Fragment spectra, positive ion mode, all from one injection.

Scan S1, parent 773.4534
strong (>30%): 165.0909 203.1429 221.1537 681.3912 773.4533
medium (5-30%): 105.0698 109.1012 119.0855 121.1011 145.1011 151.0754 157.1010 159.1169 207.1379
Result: By mass alone: 159.1169 C12H15+, 157.1010 C12H13+, 151.0754 C9H11O2+, 145.1011 C11H13+, 121.1011 C9H13+, 119.0855 C9H11+, 109.1012 C8H13+, 105.0698 C8H9+. tR 693 s.

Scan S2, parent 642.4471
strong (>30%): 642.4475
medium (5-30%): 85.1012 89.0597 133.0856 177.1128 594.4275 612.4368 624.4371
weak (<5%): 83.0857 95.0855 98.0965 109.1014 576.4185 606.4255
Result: Precursor loses H2O to 624.4371, CH2O to 612.4368, 2 H2O to 606.4255. By mass alone: 133.0856 C6H13O3+, 109.1014 C8H13+, 98.0965 C6H12N+, 95.0855 C7H11+, 89.0597 C4H9O2+, 85.1012 C6H13+, 83.0857 C6H11+. tR 694 s.

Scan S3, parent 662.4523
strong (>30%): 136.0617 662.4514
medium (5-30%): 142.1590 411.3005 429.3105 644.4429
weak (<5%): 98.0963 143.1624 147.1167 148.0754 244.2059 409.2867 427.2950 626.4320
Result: Tentative composition C40H60N3O5+. A better scan would help confirm this. (p = 0.77). tR 695 s.
Assigned peaks: 662.4514 = precursor | 644.4429 = C40H58N3O4+ loss of H2O | 626.4320 = C40H56N3O3+ loss of 2 H2O | 429.3105 = C26H41N2O3+ | 427.2950 = C26H39N2O3+ | 411.3005 = C26H39N2O2+ | 244.2059 = C17H26N+ | 148.0754 = C9H10NO+ | 147.1167 = C11H15+ | 142.1590 = C9H20N+ | 98.0963 = C6H12N+

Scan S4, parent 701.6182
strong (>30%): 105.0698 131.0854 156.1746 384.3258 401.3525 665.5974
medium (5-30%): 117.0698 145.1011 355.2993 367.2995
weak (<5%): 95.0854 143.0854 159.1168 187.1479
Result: Tentative composition C44H81N2O4+. Likely class: Fatty Acyls. (p = 0.67). tR 696 s.
Assigned peaks: 665.5974 = C44H77N2O2+ loss of 2 H2O | 401.3525 = C26H45N2O+ | 384.3258 = C26H42NO+ | 367.2995 = C26H39O+ | 355.2993 = C25H39O+ | 187.1479 = C14H19+ | 159.1168 = C12H15+ | 156.1746 = C10H22N+ | 145.1011 = C11H13+ | 143.0854 = C11H11+ | 131.0854 = C10H11+ | 117.0698 = C9H9+ | 105.0698 = C8H9+ | 95.0854 = C7H11+
Ranked candidates for C44H80N2O4 [M+H]+: CCCCCCC(O)CCCCCCCCCCC(=O)NCc1cccc(CNC(=O)CCCCCCCCCCC(O)CCCCCC)c1 0.32 | none of these 0.68

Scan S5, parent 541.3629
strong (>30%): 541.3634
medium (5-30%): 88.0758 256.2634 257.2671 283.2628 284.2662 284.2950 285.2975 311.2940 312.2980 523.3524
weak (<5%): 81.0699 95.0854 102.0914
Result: Tentative composition C32H49N2O5+. (p = 0.60). tR 697 s.
Assigned peaks: 541.3634 = precursor | 523.3524 = C32H47N2O4+ loss of H2O | 311.2940 = C20H39O2+ | 284.2950 = C18H38NO+ | 283.2628 = C18H35O2+ | 256.2634 = C16H34NO+ | 102.0914 = C5H12NO+ | 95.0854 = C7H11+ | 88.0758 = C4H10NO+ | 81.0699 = C6H9+

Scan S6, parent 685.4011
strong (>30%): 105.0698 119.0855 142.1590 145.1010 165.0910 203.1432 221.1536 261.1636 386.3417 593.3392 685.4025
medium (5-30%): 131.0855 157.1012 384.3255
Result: Formula candidates: C33H57N4O11+ (score 0.58, explains 92%). The first would be C33H56N4O11 as [M+H]+. Under C33H57N4O11+: main product ions: 593.3392 C26H49N4O11+, 386.3417 C26H44NO+, 384.3255 C26H42NO+, 261.1636 C20H21+, 221.1536 C14H21O2+, 203.1432 C14H19O+, 165.0910 C10H13O2+, 157.1012 C12H13+, 145.1010 C11H13+, 142.1590 C9H20N+, 131.0855 C10H11+, 119.0855 C9H11+, 105.0698 C8H9+. tR 699 s.

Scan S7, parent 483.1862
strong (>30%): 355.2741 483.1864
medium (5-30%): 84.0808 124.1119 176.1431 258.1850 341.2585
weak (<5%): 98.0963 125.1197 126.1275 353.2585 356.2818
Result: By mass alone: 126.1275 C8H16N+, 124.1119 C8H14N+, 84.0808 C5H10N+. tR 702 s.

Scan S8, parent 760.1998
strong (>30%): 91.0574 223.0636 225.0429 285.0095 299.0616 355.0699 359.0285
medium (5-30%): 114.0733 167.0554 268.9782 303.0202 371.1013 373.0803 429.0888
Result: Likely siloxane background ion. (p = 0.95). tR 705 s.

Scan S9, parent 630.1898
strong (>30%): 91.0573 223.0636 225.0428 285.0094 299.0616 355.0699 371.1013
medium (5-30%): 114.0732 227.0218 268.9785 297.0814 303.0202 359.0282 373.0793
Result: Likely siloxane background ion. (p = 0.95). tR 710 s.

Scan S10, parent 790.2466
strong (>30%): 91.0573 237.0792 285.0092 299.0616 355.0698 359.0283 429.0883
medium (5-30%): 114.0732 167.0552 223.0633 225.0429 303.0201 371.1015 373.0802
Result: Likely siloxane background ion. (p = 0.95). tR 716 s.

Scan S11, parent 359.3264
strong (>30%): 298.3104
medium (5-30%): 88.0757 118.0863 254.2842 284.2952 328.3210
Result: Tentative composition C20H43N2O3+. (p = 0.80). tR 722 s.
Assigned peaks: 298.3104 = C19H40NO+ loss of CH3NO2 | 284.2952 = C18H38NO+ loss of C2H5NO2 | 254.2842 = C17H36N+ | 118.0863 = C5H12NO2+ | 88.0757 = C4H10NO+

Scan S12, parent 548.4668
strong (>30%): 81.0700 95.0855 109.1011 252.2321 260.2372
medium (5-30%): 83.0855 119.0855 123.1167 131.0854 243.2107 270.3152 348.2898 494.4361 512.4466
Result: A weak lead: Cer 34:4;O3, C34H61NO4, [M+H]+. (p = 0.82). tR 723 s.
Assigned peaks: 512.4466 = C34H58NO2+ loss of 2 H2O | 494.4361 = C34H56NO+ loss of 3 H2O | 348.2898 = C22H38NO2+ | 270.3152 = C18H40N+ | 260.2372 = C18H30N+ | 252.2321 = C16H30NO+ | 243.2107 = C18H27+ | 131.0854 = C10H11+ | 123.1167 = C9H15+ | 119.0855 = C9H11+ | 109.1011 = C8H13+ | 95.0855 = C7H11+ | 83.0855 = C6H11+ | 81.0700 = C6H9+

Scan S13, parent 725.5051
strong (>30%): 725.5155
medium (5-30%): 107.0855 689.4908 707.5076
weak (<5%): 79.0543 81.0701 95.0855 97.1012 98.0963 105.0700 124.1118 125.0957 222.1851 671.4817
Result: By mass alone: 125.0957 C8H13O+, 124.1118 C8H14N+, 107.0855 C8H11+, 105.0700 C8H9+, 98.0963 C6H12N+, 97.1012 C7H13+, 95.0855 C7H11+, 81.0701 C6H9+, 79.0543 C6H7+. tR 729 s.

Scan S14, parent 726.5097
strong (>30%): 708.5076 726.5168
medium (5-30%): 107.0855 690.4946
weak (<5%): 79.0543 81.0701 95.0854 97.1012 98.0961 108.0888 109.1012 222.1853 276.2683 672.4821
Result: By mass alone: 109.1012 C8H13+, 107.0855 C8H11+, 98.0961 C6H12N+, 97.1012 C7H13+, 95.0854 C7H11+, 81.0701 C6H9+, 79.0543 C6H7+. tR 729 s.

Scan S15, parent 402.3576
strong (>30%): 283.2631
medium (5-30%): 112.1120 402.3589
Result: Tentative composition C23H48NO4+. (p = 0.81). tR 730 s.
Assigned peaks: 402.3589 = precursor | 283.2631 = C18H35O2+ | 112.1120 = C7H14N+

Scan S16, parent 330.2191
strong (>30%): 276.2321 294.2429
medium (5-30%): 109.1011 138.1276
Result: Precursor loses HCl to 294.2429. By mass alone: 138.1276 C9H16N+, 109.1011 C8H13+. tR 731 s.

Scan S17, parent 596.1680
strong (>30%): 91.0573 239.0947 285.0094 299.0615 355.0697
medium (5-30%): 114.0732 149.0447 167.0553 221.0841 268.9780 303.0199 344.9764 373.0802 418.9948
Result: Likely siloxane background ion. (p = 0.95). tR 733 s.

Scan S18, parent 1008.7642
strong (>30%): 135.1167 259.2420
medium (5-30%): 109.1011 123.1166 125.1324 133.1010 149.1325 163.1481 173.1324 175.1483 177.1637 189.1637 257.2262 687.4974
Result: By mass alone: 173.1324 C13H17+, 163.1481 C12H19+, 149.1325 C11H17+, 135.1167 C10H15+, 133.1010 C10H13+, 125.1324 C9H17+, 123.1166 C9H15+, 109.1011 C8H13+. tR 734 s.

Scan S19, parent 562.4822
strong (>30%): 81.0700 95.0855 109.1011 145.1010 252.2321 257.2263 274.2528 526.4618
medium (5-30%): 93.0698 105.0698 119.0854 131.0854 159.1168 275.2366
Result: A weak lead: Cer 35:4;O3, C35H63NO4, [M+H]+. (p = 0.60). tR 735 s.
Assigned peaks: 526.4618 = C35H60NO2+ loss of 2 H2O | 275.2366 = C19H31O+ | 274.2528 = C19H32N+ | 257.2263 = C19H29+ | 252.2321 = C16H30NO+ | 159.1168 = C12H15+ | 145.1010 = C11H13+ | 131.0854 = C10H11+ | 119.0854 = C9H11+ | 109.1011 = C8H13+ | 105.0698 = C8H9+ | 95.0855 = C7H11+ | 93.0698 = C7H9+ | 81.0700 = C6H9+

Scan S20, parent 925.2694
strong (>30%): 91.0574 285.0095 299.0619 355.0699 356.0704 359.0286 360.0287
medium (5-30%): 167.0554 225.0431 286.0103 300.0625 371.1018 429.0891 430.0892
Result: Likely siloxane background ion. (p = 0.95). tR 741 s.

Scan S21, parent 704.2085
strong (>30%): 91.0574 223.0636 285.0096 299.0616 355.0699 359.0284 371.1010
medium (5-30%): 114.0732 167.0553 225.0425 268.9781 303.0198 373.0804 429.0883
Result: Likely siloxane background ion. (p = 0.95). tR 744 s.

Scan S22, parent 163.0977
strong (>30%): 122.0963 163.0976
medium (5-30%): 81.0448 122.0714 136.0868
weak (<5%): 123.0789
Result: Tentative composition C8H11N4+. Much of the strong signal is not assigned to this ion. tR 756 s.

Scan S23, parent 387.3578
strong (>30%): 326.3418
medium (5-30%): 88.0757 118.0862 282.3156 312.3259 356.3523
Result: Tentative composition C22H47N2O3+. (p = 0.73). tR 764 s.
Assigned peaks: 326.3418 = C21H44NO+ loss of CH3NO2 | 312.3259 = C20H42NO+ loss of C2H5NO2 | 282.3156 = C19H40N+ | 118.0862 = C5H12NO2+ | 88.0757 = C4H10NO+

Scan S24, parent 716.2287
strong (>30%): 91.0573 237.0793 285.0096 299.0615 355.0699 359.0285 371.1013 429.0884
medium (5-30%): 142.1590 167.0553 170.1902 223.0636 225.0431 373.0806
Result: Likely siloxane background ion. (p = 0.95). tR 767 s.

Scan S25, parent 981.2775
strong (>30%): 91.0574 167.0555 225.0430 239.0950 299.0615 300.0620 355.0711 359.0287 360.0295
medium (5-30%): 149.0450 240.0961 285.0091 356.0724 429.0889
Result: Likely siloxane background ion. (p = 0.95). tR 773 s.

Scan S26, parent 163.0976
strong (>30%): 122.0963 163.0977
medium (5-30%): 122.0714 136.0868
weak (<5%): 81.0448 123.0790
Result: Tentative composition C8H11N4+. Much of the strong signal is not assigned to this ion. tR 778 s.

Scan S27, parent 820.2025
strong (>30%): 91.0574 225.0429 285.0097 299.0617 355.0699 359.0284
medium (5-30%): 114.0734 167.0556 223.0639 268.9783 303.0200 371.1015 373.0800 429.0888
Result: Likely siloxane background ion. (p = 0.95). tR 779 s.

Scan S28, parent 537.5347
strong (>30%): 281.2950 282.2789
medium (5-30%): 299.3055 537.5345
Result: Likely N-[2-(hexadecanoylamino)ethyl]hexadecanamide, CCCCCCCCCCCCCCCC(=O)NCCNC(=O)CCCCCCCCCCCCCCC or a close isomer (C34H68N2O2, [M+H]+). Likely class: Fatty Acyls. (p = 0.73). tR 779 s.
Assigned peaks: 537.5345 = precursor | 299.3055 = C18H39N2O+ | 282.2789 = C18H36NO+ | 281.2950 = C18H37N2+
Ranked candidates for C34H68N2O2 [M+H]+: N-[2-(hexadecanoylamino)ethyl]hexadecanamide, CCCCCCCCCCCCCCCC(=O)NCCNC(=O)CCCCCCCCCCCCCCC 0.73 | 2-hexyl-N-[2-(2-hexyldecanoylamino)ethyl]decanamide, CCCCCCCCC(CCCCCC)C(=O)NCCNC(=O)C(CCCCCC)CCCCCCCC 0.04 | none of these 0.23

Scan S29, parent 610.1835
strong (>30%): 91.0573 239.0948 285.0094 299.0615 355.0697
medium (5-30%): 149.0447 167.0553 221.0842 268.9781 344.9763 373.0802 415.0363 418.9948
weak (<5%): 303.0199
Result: Likely siloxane background ion. (p = 0.95). tR 781 s.

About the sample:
Source given for the study: environmental samples
Acquired on: Q Exactive
Study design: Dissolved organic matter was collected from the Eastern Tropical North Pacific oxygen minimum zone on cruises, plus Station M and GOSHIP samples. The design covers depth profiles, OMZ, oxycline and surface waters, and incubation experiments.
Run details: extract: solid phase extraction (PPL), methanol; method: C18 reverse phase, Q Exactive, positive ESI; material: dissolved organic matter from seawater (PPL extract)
Study: Lab ETNP 2017 and 2018
Tags: DOM, marine metabolomes
